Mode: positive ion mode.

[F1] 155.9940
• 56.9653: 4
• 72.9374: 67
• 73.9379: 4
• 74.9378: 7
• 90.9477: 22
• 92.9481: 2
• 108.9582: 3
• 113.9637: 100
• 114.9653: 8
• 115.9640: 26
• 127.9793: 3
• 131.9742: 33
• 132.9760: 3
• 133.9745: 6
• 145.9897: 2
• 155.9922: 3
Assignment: Reads as inorganic or metal-containing ion. Confidence 0.80. Retention 406 s.

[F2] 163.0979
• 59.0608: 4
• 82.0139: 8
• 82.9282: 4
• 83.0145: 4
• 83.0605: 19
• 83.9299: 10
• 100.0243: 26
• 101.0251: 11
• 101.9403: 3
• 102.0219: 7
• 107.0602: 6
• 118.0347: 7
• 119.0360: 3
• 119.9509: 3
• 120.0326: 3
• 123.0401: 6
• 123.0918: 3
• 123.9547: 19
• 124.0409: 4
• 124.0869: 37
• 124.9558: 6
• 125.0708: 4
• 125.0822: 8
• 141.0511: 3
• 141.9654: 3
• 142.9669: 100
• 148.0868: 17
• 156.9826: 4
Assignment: Best ion formula, uncertain: C8H11N4+. The call may need more than this one scan. Some main peaks are unassigned, so the spectrum may be mixed. Retention 406 s.

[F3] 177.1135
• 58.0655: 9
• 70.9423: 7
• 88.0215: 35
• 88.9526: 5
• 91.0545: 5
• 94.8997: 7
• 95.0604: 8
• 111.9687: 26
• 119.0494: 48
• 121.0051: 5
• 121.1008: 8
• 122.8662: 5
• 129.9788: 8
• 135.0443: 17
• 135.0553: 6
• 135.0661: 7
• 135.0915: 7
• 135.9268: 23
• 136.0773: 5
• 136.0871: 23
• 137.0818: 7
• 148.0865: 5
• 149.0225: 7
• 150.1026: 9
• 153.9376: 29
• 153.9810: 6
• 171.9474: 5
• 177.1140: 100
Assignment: Best ion formula, uncertain: C9H13N4+. Another ion of the same compound would help confirm this. Retention 407 s.

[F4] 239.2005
• 55.0548: 4
• 57.0704: 8 [C4H9+ (C11H18O2 lost)]
• 69.0702: 18 [C5H9+ (C10H18O2 lost)]
• 71.0861: 4 [C5H11+ (C10H16O2 lost)]
• 74.9312: 20
• 85.0285: 8 [C4H5O2+ (C11H22 lost)]
• 85.1014: 5 [C6H13+ (C9H14O2 lost)]
• 89.0601: 8
• 97.8712: 3
• 99.0440: 100 [C5H7O2+ (C10H20 lost)]
• 115.9575: 24
• 127.0750: 13 [C7H11O2+ (C8H16 lost)]
• 133.0861: 5
• 133.9682: 24
• 137.0494: 3
• 155.1071: 4 [C9H15O2+ (C6H12 lost)]
• 239.2009: 21 [C15H27O2+ precursor]
Assignment: Best ion formula, uncertain: C15H27O2+. Confidence 0.81. Retention 407 s.

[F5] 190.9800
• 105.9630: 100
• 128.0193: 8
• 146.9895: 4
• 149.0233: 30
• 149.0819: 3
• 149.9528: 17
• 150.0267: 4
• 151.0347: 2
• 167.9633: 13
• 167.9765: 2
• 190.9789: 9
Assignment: Reads as inorganic or metal-containing ion. Confidence 0.80. Retention 408 s.

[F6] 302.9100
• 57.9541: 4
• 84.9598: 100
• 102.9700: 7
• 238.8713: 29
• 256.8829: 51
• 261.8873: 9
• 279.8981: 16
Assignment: Reads as inorganic or metal-containing ion. Confidence 0.80. Retention 409 s.

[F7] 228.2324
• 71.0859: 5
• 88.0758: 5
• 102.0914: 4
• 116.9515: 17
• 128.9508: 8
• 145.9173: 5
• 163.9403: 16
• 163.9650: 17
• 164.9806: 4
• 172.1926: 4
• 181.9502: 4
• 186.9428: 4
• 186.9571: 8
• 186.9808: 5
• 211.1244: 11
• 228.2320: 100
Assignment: The ion is C14H30NO+. A better scan would help confirm this. Retention 409 s.

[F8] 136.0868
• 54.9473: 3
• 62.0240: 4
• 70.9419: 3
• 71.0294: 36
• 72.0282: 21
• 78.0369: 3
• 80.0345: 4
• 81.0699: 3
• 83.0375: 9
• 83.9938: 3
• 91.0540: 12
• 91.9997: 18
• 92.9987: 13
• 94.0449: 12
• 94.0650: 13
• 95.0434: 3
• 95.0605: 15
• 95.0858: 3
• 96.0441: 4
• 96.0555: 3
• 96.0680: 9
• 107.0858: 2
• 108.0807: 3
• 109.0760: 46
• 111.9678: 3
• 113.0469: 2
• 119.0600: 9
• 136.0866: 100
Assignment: The ion is C7H10N3+. Retention 409 s.

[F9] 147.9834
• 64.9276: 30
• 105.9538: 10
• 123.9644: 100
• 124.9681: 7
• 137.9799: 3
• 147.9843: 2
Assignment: Reads as inorganic or metal-containing ion. Confidence 0.80. Retention 411 s.

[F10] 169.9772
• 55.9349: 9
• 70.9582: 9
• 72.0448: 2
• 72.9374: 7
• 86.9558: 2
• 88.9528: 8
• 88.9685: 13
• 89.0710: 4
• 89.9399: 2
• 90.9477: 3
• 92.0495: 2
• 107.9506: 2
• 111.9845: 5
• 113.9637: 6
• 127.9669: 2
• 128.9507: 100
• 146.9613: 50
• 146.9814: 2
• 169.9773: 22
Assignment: Reads as inorganic or metal-containing ion. Confidence 0.80. Retention 413 s.

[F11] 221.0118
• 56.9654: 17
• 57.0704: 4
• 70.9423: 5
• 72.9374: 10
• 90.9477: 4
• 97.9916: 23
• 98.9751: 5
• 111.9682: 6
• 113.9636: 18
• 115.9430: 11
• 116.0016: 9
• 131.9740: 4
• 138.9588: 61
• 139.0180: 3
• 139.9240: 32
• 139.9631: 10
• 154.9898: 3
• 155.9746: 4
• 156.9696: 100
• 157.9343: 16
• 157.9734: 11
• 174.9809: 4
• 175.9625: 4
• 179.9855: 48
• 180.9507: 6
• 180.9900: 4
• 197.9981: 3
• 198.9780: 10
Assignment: Reads as inorganic or metal-containing ion. Confidence 0.80. Retention 413 s.

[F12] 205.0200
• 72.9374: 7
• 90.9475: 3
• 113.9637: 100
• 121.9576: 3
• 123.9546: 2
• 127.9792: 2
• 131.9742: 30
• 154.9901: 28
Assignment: Reads as inorganic or metal-containing ion. Confidence 0.80. Retention 416 s.

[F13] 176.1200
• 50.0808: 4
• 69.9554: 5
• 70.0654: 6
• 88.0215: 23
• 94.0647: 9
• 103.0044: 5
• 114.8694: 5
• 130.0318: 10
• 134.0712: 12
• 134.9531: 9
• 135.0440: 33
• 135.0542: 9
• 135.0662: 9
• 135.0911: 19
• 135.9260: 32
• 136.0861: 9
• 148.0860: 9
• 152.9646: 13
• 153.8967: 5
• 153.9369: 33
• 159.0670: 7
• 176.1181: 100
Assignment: No formula scored well. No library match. Retention 418 s.

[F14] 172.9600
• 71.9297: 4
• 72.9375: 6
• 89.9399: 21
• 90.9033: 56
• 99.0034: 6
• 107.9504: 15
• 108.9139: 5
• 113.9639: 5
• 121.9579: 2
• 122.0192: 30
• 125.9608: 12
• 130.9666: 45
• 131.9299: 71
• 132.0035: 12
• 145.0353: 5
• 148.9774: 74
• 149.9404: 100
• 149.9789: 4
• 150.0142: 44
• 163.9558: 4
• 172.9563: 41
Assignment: Reads as inorganic or metal-containing ion. Confidence 0.80. Retention 421 s.

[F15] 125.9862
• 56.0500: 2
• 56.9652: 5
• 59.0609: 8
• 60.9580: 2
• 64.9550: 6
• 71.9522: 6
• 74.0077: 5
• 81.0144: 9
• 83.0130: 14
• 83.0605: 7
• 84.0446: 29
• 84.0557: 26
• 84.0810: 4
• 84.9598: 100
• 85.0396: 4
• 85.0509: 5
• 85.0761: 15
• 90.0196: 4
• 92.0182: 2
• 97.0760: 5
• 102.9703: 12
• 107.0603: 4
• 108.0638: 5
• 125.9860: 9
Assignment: No formula scored well. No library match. Retention 423 s.

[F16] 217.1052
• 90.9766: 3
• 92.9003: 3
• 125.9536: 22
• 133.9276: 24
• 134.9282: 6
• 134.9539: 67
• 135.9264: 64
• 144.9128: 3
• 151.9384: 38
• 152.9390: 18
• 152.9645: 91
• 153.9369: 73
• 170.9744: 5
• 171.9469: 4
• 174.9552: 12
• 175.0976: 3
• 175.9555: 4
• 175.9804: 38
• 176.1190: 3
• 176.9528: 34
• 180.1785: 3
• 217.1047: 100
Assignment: Reads as inorganic or metal-containing ion. Confidence 0.80. Retention 424 s.

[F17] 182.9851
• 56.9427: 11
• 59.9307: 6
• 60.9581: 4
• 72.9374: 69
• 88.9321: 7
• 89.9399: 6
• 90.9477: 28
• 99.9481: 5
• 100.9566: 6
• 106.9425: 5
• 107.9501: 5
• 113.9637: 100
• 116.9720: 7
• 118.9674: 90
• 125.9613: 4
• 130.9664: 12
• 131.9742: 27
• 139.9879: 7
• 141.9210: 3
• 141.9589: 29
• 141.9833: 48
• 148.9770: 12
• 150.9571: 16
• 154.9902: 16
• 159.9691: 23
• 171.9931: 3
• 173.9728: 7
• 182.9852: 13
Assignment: Reads as inorganic or metal-containing ion. Confidence 0.80. Retention 426 s.

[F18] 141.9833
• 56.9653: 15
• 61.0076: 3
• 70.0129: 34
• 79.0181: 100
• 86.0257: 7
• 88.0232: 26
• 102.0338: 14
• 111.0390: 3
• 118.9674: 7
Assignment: No formula scored well. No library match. Retention 426 s.

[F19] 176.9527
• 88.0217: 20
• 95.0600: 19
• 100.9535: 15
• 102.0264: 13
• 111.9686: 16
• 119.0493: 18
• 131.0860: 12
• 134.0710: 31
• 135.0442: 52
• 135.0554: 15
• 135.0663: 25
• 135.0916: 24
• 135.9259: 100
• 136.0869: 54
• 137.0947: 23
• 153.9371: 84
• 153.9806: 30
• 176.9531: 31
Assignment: No formula scored well. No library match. Retention 426 s.

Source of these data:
Mass spectrometer: Q Exactive
Method: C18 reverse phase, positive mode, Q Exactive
Run type: blank
Dataset: ONR Primary - plasma
Tags: sleep, GNPS, plasma, metabolomics
